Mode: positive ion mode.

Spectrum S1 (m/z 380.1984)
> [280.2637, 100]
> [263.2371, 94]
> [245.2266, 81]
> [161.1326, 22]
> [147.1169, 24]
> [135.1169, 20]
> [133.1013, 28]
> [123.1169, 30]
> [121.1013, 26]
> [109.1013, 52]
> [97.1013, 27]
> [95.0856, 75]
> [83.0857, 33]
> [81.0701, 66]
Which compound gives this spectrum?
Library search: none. Formula: undetermined. Small ions: 161.1326 C12H17+, 147.1169 C11H15+, 135.1169 C10H15+, 133.1013 C10H13+, 123.1169 C9H15+, 121.1013 C9H13+, 109.1013 C8H13+, 97.1013 C7H13+, 95.0856 C7H11+, 83.0857 C6H11+, 81.0701 C6H9+. Eluted at 10.4 min.

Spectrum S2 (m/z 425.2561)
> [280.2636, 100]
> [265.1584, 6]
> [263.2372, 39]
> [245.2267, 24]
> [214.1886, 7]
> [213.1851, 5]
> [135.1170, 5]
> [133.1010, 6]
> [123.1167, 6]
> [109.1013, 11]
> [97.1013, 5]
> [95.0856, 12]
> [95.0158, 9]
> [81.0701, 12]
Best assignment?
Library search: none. Ranked ion formulas (unconfirmed): C22H38N2O4P+, score 0.12. Small ions: 135.1170 C10H15+, 133.1010 C10H13+, 123.1167 C9H15+, 109.1013 C8H13+, 97.1013 C7H13+, 95.0856 C7H11+, 81.0701 C6H9+. Eluted at 10.4 min.

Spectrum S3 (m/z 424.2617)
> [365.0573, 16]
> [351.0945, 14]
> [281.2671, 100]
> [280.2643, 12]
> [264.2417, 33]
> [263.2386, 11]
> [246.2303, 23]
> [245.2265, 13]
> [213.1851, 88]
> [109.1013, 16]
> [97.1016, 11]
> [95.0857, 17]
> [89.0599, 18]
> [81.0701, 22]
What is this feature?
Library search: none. Formula: undetermined. Small ions: 109.1013 C8H13+, 97.1016 C7H13+, 95.0857 C7H11+, 89.0599 C4H9O2+, 81.0701 C6H9+. Eluted at 10.5 min.

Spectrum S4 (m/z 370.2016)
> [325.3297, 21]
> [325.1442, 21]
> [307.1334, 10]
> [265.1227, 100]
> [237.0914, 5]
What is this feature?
Ion C22H28NO4+, likely [M+NH4]+ of C22H24O4; structure open. Confidence 0.86. Eluted at 10.5 min.
Peak assignments: 237.0914 C16H13O2+ loss of C6H15NO2; 265.1227 C18H17O2+ loss of C4H11NO2; 307.1334 C20H19O3+ loss of C2H9NO; 325.1442 C20H21O4+ loss of C2H7N

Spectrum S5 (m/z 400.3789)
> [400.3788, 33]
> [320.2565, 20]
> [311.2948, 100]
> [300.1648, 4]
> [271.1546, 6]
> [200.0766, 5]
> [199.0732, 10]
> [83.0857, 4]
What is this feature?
Tentatively 2-hydroxyethyl-dimethyl-(2-octadecanoyloxyethyl)azanium, CCCCCCCCCCCCCCCCCC(=O)OCC[N+](C)(C)CCO or a related isomer (C24H50NO3, [M]+). Confidence 0.51. Eluted at 10.5 min.
Ranked candidates for C24H50NO3 [M]+: 2-hydroxyethyl-dimethyl-(2-octadecanoyloxyethyl)azanium, CCCCCCCCCCCCCCCCCC(=O)OCC[N+](C)(C)CCO, p=0.51; something else, p=0.49
Peak assignments: 83.0857 C6H11+; 311.2948 C20H39O2+ loss of C4H11NO; 400.3788 precursor

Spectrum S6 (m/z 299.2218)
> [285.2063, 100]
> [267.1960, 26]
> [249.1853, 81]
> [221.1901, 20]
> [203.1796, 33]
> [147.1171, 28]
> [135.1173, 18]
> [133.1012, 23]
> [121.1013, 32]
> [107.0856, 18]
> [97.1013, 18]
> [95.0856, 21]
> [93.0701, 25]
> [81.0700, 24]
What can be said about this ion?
A weak lead: FA 16:2;O2 methyl ester, C17H30O4, [M+H]+. Confidence 0.54. Eluted at 10.6 min.
Peak assignments: 81.0700 C6H9+; 93.0701 C7H9+; 95.0856 C7H11+; 97.1013 C7H13+; 107.0856 C8H11+ loss of C9H20O4; 121.1013 C9H13+ loss of C8H18O4; 133.1012 C10H13+ loss of C7H18O4; 135.1173 C10H15+ loss of C7H16O4; 147.1171 C11H15+ loss of C6H16O4; 203.1796 C15H23+ loss of C2H8O4; 221.1901 C15H25O+ loss of C2H6O3; 249.1853 C16H25O2+ loss of CH6O2; 267.1960 C16H27O3+ loss of CH4O; 285.2063 C16H29O4+ loss of CH2

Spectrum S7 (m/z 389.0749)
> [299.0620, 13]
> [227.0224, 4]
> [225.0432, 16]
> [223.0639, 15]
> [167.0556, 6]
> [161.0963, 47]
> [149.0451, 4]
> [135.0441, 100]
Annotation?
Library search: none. Ranked ion formulas (unconfirmed): C12H21O12S+, score 0.16. Eluted at 10.6 min.

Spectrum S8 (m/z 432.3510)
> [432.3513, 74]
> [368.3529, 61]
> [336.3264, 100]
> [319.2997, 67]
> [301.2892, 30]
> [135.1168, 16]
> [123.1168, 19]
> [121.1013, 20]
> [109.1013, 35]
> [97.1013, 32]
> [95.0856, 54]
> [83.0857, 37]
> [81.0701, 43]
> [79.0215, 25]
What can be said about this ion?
Best ion formula, uncertain: C24H50NO3S+. Confidence 0.76. Eluted at 10.7 min.
Peak assignments: 79.0215 C2H7OS+; 81.0701 C6H9+; 83.0857 C6H11+; 95.0856 C7H11+; 97.1013 C7H13+; 109.1013 C8H13+; 121.1013 C9H13+; 123.1168 C9H15+; 135.1168 C10H15+; 301.2892 C22H37+ loss of C2H13NO3S; 319.2997 C22H39O+ loss of C2H11NO2S; 336.3264 C22H42NO+ loss of C2H8O2S; 368.3529 C23H46NO2+ loss of CH4OS; 432.3513 precursor

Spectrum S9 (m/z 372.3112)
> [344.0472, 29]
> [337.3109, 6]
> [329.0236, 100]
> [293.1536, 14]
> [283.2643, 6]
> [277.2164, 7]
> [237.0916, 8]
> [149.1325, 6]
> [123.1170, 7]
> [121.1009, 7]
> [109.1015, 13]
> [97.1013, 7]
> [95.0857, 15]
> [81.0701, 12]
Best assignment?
Ion formula C21H42NO4+; adduct and structure open. Eluted at 10.7 min.

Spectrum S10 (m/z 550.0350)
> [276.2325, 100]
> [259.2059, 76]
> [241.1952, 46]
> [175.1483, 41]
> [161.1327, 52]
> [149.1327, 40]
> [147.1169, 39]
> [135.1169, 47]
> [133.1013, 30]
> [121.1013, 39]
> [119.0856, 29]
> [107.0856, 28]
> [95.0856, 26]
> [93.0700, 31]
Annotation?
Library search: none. Formula: undetermined. Small ions: 161.1327 C12H17+, 149.1327 C11H17+, 147.1169 C11H15+, 135.1169 C10H15+, 133.1013 C10H13+, 121.1013 C9H13+, 119.0856 C9H11+, 107.0856 C8H11+, 95.0856 C7H11+, 93.0700 C7H9+. Eluted at 10.8 min.

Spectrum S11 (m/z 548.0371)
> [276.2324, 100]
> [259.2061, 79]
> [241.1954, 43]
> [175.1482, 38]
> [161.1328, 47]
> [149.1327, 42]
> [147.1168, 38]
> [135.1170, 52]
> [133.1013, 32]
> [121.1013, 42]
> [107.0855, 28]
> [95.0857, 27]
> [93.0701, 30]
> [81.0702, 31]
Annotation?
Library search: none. Formula: undetermined. Small ions: 161.1328 C12H17+, 149.1327 C11H17+, 147.1168 C11H15+, 135.1170 C10H15+, 133.1013 C10H13+, 121.1013 C9H13+, 107.0855 C8H11+, 95.0857 C7H11+, 93.0701 C7H9+, 81.0702 C6H9+. Eluted at 10.8 min.

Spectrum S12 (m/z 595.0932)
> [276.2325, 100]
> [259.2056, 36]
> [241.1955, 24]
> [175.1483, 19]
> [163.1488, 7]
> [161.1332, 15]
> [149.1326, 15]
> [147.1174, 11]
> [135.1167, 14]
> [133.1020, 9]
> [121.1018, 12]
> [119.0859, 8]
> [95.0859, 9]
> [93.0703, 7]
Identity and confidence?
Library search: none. Formula: undetermined. Small ions: 163.1488 C12H19+, 161.1332 C12H17+, 149.1326 C11H17+, 147.1174 C11H15+, 135.1167 C10H15+, 121.1018 C9H13+, 119.0859 C9H11+, 95.0859 C7H11+, 93.0703 C7H9+. Eluted at 10.8 min.

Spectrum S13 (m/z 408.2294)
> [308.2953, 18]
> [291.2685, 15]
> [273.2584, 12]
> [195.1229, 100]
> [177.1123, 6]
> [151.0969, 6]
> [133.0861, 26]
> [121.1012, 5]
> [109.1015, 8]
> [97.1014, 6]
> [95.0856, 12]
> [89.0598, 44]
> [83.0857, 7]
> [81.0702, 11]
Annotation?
Best ion formula, uncertain: C22H35NO4P+. A better scan would help confirm this. Eluted at 10.9 min.

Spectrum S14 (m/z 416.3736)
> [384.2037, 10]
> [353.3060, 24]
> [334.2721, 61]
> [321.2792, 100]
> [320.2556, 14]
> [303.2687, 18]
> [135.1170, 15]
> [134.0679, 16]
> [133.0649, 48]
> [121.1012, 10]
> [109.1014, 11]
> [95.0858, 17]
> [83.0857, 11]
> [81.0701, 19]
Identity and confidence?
Ion C24H50NO4+, likely [M+NH4]+ of C24H46O4; structure open. Confidence 0.75. Eluted at 10.9 min.
Peak assignments: 81.0701 C6H9+; 83.0857 C6H11+; 95.0858 C7H11+; 109.1014 C8H13+; 121.1012 C9H13+; 133.0649 C9H9O+; 135.1170 C10H15+; 303.2687 C21H35O+ loss of C3H15NO3; 321.2792 C21H37O2+ loss of C3H13NO2; 353.3060 C22H41O3+ loss of C2H9NO

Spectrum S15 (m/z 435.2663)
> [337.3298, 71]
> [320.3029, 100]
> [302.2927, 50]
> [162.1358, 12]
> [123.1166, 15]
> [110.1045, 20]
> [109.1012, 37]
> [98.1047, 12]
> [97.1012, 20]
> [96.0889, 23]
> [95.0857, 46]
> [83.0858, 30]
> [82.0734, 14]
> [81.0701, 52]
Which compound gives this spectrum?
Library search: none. Formula: undetermined. Small ions: 123.1166 C9H15+, 109.1012 C8H13+, 97.1012 C7H13+, 95.0857 C7H11+, 83.0858 C6H11+, 81.0701 C6H9+. Eluted at 11.2 min.

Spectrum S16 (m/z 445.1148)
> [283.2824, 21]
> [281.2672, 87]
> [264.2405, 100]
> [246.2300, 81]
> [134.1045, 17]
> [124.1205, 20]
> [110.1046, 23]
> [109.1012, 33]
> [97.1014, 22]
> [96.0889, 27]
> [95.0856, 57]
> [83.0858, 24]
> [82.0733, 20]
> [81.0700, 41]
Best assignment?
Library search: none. Formula: undetermined. Small ions: 109.1012 C8H13+, 97.1014 C7H13+, 95.0856 C7H11+, 83.0858 C6H11+, 81.0700 C6H9+. Eluted at 11.2 min.

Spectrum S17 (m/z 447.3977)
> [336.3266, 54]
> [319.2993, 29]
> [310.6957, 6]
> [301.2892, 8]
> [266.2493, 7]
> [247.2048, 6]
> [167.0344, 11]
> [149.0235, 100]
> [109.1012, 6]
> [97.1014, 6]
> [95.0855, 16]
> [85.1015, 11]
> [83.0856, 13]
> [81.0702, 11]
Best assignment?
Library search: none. Formula: undetermined. Small ions: 109.1012 C8H13+, 97.1014 C7H13+, 95.0855 C7H11+, 85.1015 C6H13+, 83.0856 C6H11+, 81.0702 C6H9+. Eluted at 11.3 min.

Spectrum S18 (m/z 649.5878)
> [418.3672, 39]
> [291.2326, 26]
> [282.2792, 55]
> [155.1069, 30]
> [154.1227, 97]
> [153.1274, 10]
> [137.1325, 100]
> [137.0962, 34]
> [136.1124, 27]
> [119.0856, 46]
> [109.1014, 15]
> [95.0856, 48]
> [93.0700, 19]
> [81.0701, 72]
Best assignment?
Best ion formula, uncertain: C40H77N2O4+. Confidence 0.58. Eluted at 11.4 min.
Peak assignments: 81.0701 C6H9+; 93.0700 C7H9+; 95.0856 C7H11+; 109.1014 C8H13+; 119.0856 C9H11+; 136.1124 C9H14N+; 137.0962 C9H13O+; 137.1325 C10H17+; 153.1274 C10H17O+; 154.1227 C9H16NO+; 155.1069 C9H15O2+; 282.2792 C18H36NO+; 291.2326 C19H31O2+; 418.3672 C27H48NO2+

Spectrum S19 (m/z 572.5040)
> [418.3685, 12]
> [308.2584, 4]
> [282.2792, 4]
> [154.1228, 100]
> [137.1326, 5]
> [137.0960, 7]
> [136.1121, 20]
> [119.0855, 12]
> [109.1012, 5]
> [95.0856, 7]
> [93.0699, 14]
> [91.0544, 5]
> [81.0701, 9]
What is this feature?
Best ion formula, uncertain: C37H66NO3+. Confidence 0.53. Eluted at 11.5 min.
Peak assignments: 81.0701 C6H9+; 91.0544 C7H7+; 93.0699 C7H9+; 95.0856 C7H11+; 109.1012 C8H13+; 119.0855 C9H11+; 136.1121 C9H14N+; 137.0960 C9H13O+; 137.1326 C10H17+; 154.1228 C9H16NO+; 282.2792 C18H36NO+; 308.2584 C19H34NO2+; 418.3685 C27H48NO2+ loss of C10H18O

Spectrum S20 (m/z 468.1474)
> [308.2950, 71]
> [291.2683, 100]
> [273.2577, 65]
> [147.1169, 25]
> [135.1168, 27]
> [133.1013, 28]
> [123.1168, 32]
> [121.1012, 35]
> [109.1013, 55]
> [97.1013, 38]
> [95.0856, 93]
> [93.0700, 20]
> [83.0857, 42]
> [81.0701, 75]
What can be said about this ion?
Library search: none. Formula: undetermined. Small ions: 147.1169 C11H15+, 135.1168 C10H15+, 133.1013 C10H13+, 123.1168 C9H15+, 121.1012 C9H13+, 109.1013 C8H13+, 97.1013 C7H13+, 95.0856 C7H11+, 93.0700 C7H9+, 83.0857 C6H11+, 81.0701 C6H9+. Eluted at 11.7 min.

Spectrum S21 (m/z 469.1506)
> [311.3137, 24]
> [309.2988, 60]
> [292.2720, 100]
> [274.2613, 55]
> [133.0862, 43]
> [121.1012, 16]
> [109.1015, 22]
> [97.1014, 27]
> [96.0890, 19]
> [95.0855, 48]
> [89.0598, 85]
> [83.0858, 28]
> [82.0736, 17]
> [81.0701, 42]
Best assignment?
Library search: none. Formula: undetermined. Small ions: 133.0862 C6H13O3+, 121.1012 C9H13+, 109.1015 C8H13+, 97.1014 C7H13+, 95.0855 C7H11+, 89.0598 C4H9O2+, 83.0858 C6H11+, 81.0701 C6H9+. Eluted at 11.7 min.

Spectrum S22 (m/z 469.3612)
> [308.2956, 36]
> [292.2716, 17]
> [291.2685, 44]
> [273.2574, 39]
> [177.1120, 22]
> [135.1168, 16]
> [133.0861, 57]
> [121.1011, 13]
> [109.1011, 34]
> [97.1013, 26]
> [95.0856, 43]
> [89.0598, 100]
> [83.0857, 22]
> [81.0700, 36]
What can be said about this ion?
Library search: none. Formula: undetermined. Small ions: 135.1168 C10H15+, 133.0861 C6H13O3+, 121.1011 C9H13+, 109.1011 C8H13+, 97.1013 C7H13+, 95.0856 C7H11+, 89.0598 C4H9O2+, 83.0857 C6H11+, 81.0700 C6H9+. Eluted at 11.7 min.

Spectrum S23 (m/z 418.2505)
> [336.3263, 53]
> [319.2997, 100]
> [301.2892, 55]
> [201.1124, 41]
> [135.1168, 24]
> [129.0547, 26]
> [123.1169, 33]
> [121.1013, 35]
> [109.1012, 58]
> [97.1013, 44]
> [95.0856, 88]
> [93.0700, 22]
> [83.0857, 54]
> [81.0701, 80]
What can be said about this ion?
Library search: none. Formula: undetermined. Small ions: 135.1168 C10H15+, 129.0547 C6H9O3+, 123.1169 C9H15+, 121.1013 C9H13+, 109.1012 C8H13+, 97.1013 C7H13+, 95.0856 C7H11+, 93.0700 C7H9+, 83.0857 C6H11+, 81.0701 C6H9+. Eluted at 11.9 min.

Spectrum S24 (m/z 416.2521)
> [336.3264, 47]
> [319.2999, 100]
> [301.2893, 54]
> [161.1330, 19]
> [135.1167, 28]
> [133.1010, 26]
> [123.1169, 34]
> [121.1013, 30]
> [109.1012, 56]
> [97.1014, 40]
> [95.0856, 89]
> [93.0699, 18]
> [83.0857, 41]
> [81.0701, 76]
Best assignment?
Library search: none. Formula: undetermined. Small ions: 161.1330 C12H17+, 135.1167 C10H15+, 133.1010 C10H13+, 123.1169 C9H15+, 121.1013 C9H13+, 109.1012 C8H13+, 97.1014 C7H13+, 95.0856 C7H11+, 93.0699 C7H9+, 83.0857 C6H11+, 81.0701 C6H9+. Eluted at 11.9 min.

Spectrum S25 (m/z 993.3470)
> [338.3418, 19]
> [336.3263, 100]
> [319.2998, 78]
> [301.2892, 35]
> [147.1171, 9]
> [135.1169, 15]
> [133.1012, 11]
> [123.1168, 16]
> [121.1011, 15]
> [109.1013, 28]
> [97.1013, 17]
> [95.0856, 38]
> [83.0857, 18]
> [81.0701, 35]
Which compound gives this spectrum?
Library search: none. Formula: undetermined. Small ions: 147.1171 C11H15+, 135.1169 C10H15+, 133.1012 C10H13+, 123.1168 C9H15+, 121.1011 C9H13+, 109.1013 C8H13+, 97.1013 C7H13+, 95.0856 C7H11+, 83.0857 C6H11+, 81.0701 C6H9+. Eluted at 12.2 min.

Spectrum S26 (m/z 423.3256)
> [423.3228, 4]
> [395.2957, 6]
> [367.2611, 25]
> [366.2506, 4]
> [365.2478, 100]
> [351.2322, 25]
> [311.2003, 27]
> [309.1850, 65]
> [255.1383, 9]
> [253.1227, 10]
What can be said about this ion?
Best ion formula, uncertain: C29H43O2+. Confidence 0.73. Eluted at 12.3 min.
Ranked candidates for C29H42O2 [M+H]+: CC(C)(C)C1=CC(=Cc2cc(C(C)(C)C)c(O)c(C(C)(C)C)c2)C=C(C(C)(C)C)C1=O, p=0.14; something else, p=0.86
Peak assignments: 253.1227 C17H17O2+ loss of C12H26; 255.1383 C17H19O2+ loss of C12H24; 309.1850 C21H25O2+ loss of C8H18; 311.2003 C21H27O2+ loss of C8H16; 351.2322 C24H31O2+ loss of C5H12; 365.2478 C25H33O2+ loss of C4H10; 395.2957 C27H39O2+ loss of C2H4; 423.3228 precursor

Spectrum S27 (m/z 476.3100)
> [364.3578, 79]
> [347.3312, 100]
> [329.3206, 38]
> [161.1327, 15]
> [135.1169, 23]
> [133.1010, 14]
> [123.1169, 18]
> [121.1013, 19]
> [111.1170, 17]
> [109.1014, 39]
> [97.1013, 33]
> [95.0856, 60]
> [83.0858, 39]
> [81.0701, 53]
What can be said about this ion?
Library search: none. Formula: undetermined. Small ions: 161.1327 C12H17+, 135.1169 C10H15+, 133.1010 C10H13+, 123.1169 C9H15+, 121.1013 C9H13+, 111.1170 C8H15+, 109.1014 C8H13+, 97.1013 C7H13+, 95.0856 C7H11+, 83.0858 C6H11+, 81.0701 C6H9+. Eluted at 12.5 min.

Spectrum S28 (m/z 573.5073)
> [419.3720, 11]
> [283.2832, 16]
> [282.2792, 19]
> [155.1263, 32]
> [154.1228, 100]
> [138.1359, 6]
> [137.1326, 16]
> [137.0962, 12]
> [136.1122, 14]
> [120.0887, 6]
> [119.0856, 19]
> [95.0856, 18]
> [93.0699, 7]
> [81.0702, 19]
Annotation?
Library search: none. Formula: undetermined. Small ions: 154.1228 C9H16NO+, 137.1326 C10H17+, 137.0962 C9H13O+, 136.1122 C9H14N+, 119.0856 C9H11+, 95.0856 C7H11+, 93.0699 C7H9+, 81.0702 C6H9+. Eluted at 12.6 min.

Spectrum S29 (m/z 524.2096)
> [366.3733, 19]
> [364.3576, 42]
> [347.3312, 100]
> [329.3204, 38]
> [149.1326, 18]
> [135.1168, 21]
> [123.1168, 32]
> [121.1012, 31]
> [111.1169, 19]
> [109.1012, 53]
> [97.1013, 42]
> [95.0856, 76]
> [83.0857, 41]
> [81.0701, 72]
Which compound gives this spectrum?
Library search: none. Formula: undetermined. Small ions: 149.1326 C11H17+, 135.1168 C10H15+, 123.1168 C9H15+, 121.1012 C9H13+, 111.1169 C8H15+, 109.1012 C8H13+, 97.1013 C7H13+, 95.0856 C7H11+, 83.0857 C6H11+, 81.0701 C6H9+. Eluted at 13.0 min.

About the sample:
Source given for the study: environmental samples
Acquired on: Q Exactive
Study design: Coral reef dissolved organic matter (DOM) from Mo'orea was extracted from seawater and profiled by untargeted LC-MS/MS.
Material: seawater DOM (PPL extract)
Method: Q Exactive LC-MS/MS, PPL extract
Setting: coral reef, Mo'orea
Title: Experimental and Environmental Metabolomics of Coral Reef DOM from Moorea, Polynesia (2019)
